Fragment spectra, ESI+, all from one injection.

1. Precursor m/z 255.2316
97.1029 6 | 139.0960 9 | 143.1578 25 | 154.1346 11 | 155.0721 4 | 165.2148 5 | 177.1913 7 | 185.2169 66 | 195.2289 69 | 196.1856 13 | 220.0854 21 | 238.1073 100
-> Ion formula probably C16H31O2+. A better scan would help confirm this. Much of the strong signal is not assigned to this ion. Elutes at 1335 s.

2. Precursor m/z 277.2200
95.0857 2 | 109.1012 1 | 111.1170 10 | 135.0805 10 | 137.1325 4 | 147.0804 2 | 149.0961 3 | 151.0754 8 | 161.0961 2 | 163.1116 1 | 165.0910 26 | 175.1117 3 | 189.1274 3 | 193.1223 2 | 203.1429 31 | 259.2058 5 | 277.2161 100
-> No confident formula. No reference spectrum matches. Elutes at 1336 s.

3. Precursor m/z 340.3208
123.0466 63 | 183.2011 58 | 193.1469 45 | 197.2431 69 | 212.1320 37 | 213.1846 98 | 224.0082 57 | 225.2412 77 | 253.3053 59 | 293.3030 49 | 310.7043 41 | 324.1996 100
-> Ion formula probably C21H42NO2+. Much of the strong signal is not assigned to this ion. Elutes at 1338 s.

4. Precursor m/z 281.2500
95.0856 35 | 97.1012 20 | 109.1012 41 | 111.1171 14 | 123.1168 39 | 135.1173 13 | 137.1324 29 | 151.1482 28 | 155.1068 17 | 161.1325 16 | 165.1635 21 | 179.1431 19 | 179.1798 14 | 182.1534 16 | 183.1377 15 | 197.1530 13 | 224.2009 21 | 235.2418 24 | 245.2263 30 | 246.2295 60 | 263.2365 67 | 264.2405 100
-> Low-mass fragments fit 135.1173 C10H15+. No confident formula. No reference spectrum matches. Elutes at 1339 s.

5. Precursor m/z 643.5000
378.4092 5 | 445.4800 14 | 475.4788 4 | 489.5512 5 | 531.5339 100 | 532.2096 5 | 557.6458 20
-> Likely inorganic or metal-containing ion. A better scan would help confirm this. Elutes at 1342 s.

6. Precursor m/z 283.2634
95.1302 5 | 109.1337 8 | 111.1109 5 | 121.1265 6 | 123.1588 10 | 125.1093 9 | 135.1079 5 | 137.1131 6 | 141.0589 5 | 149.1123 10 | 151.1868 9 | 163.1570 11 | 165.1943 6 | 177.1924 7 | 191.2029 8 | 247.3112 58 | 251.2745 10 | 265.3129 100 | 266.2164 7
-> Ion formula probably C18H35O2+. Much of the strong signal is not assigned to this ion. Elutes at 1344 s.

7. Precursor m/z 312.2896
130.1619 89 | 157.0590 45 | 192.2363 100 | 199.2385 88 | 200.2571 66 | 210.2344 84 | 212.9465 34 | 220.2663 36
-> Ion formula probably C19H38NO2+. Much of the strong signal is not assigned to this ion. Elutes at 1350 s.

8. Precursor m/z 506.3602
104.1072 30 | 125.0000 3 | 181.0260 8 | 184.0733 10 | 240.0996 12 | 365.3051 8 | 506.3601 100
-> Ion C26H53NO6P+, likely [M+H]+ of C26H52NO6P; structure open. Class: Glycerophospholipids. Elutes at 1352 s.
Peak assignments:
  506.3601 = C26H53NO6P+ precursor
  365.3051 = C23H41O3+
  240.0996 = C8H19NO5P+
  184.0733 = C5H15NO4P+
  181.0260 = C5H10O5P+
  125.0000 = C2H6O4P+
  104.1072 = C5H14NO+

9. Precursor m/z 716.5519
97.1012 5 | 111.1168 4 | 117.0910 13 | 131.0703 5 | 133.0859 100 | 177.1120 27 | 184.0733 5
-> Tentatively CCCCCCCCCCCCCCOCCOCCOCCOCCOCCOCCOCCOCCOCCOCCOCCO or a related isomer (C36H74O12, [M+NH4]+). Class: Organooxygen compounds. Elutes at 1359 s.
Peak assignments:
  177.1120 = C8H17O4+
  133.0859 = C6H13O3+
  131.0703 = C6H11O3+
  117.0910 = C6H13O2+
  111.1168 = C8H15+
  97.1012 = C7H13+
Structure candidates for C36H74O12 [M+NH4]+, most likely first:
  0.52 CCCCCCCCCCCCCCOCCOCCOCCOCCOCCOCCOCCOCCOCCOCCOCCO
  0.48 something else

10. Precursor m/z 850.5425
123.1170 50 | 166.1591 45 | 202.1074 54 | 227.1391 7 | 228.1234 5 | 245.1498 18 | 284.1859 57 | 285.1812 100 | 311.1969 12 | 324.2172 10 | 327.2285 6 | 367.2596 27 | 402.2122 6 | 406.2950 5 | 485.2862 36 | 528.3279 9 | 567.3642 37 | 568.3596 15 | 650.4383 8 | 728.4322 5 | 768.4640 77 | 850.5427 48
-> Low-mass fragments fit 166.1591 C11H20N+, 123.1170 C9H15+. No confident formula. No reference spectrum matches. Elutes at 1362 s.

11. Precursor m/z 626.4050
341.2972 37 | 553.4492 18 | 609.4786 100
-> Composition C37H56NO7+; not identified further. A better scan would help confirm this. Much of the strong signal is not assigned to this ion. Elutes at 1373 s.

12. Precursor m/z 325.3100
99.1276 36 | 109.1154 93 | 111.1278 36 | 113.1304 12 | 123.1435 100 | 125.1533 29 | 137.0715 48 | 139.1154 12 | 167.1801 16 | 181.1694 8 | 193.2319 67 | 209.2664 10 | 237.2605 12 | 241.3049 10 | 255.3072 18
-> Composition C21H41O2+; not identified further. A better scan would help confirm this. Much of the strong signal is not assigned to this ion. Elutes at 1374 s.

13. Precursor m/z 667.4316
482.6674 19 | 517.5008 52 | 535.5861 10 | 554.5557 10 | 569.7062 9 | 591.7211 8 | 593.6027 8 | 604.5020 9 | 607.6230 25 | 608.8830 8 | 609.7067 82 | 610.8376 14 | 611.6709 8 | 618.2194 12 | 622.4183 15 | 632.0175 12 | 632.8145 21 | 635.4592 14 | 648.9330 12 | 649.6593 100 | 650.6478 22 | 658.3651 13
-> Ion formula probably C39H59N2O7+. This ion alone may not settle the call. Much of the strong signal is not assigned to this ion. Elutes at 1375 s.

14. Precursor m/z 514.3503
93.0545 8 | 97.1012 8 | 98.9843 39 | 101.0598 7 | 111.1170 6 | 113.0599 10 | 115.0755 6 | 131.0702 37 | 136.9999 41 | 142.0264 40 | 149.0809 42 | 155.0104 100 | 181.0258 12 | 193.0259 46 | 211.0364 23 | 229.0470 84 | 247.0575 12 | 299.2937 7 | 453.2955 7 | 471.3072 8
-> Ion formula probably C24H53NO8P+. Elutes at 1376 s.
Peak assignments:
  471.3072 = C22H48O8P+
  453.2955 = C22H46O7P+
  299.2937 = C19H39O2+
  247.0575 = C6H16O8P+
  229.0470 = C6H14O7P+
  211.0364 = C6H12O6P+
  193.0259 = C6H10O5P+
  181.0258 = C5H10O5P+
  155.0104 = C3H8O5P+
  149.0809 = C6H13O4+
  136.9999 = C3H6O4P+
  131.0702 = C6H11O3+
  115.0755 = C6H11O2+
  113.0599 = C6H9O2+
  111.1170 = C8H15+
  101.0598 = C5H9O2+
  98.9843 = H4O4P+
  97.1012 = C7H13+
  93.0545 = C3H9O3+

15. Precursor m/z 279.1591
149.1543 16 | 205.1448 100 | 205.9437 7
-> Composition C16H23O4+; not identified further. A better scan would help confirm this. Elutes at 1384 s.

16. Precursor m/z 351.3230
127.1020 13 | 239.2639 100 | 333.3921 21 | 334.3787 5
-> Ion formula probably C19H39N6+. A better scan would help confirm this. Much of the strong signal is not assigned to this ion. Elutes at 1384 s.

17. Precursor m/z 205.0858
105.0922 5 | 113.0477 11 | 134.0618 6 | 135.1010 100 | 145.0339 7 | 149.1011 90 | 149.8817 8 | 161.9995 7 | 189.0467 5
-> Composition C12H13O3+; not identified further. A better scan would help confirm this. Much of the strong signal is not assigned to this ion. Elutes at 1386 s.

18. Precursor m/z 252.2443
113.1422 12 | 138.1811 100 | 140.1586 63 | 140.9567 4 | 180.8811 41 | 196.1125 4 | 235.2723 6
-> Composition C15H30N3+; not identified further. A better scan would help confirm this. Much of the strong signal is not assigned to this ion. Elutes at 1392 s.

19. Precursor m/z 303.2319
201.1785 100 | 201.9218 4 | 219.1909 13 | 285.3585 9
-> Composition C20H31O2+; not identified further. A better scan would help confirm this. Much of the strong signal is not assigned to this ion. Elutes at 1396 s.

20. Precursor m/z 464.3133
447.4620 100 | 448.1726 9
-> Composition C23H47NO6P+; not identified further. A better scan would help confirm this. Much of the strong signal is not assigned to this ion. Elutes at 1397 s.

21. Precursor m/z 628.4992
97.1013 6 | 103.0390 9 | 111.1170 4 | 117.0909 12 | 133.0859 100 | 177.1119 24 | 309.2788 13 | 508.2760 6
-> Tentatively CCCCCCCCCCCCCCOCCOCCOCCOCCOCCOCCOCCOCCOCCO or a related isomer (C32H66O10, [M+NH4]+). Class: Organooxygen compounds. Elutes at 1398 s.
Peak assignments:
  309.2788 = C20H37O2+
  177.1119 = C8H17O4+
  133.0859 = C6H13O3+
  117.0909 = C6H13O2+
  111.1170 = C8H15+
  103.0390 = C4H7O3+
  97.1013 = C7H13+
Structure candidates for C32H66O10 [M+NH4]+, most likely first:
  0.50 CCCCCCCCCCCCCCOCCOCCOCCOCCOCCOCCOCCOCCOCCO
  0.50 something else

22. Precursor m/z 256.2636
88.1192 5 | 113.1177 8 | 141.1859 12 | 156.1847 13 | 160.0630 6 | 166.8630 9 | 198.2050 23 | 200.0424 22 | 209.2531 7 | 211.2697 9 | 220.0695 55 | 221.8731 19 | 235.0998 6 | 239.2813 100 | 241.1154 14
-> Ion formula probably C16H34NO+. Much of the strong signal is not assigned to this ion. Elutes at 1399 s.

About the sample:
Organism or sample type: Homo sapiens
Acquired on: LTQ Orbitrap Velos
Material: primary human airway epithelial cells
Time: 24 h
Treatment: mock infection
Method: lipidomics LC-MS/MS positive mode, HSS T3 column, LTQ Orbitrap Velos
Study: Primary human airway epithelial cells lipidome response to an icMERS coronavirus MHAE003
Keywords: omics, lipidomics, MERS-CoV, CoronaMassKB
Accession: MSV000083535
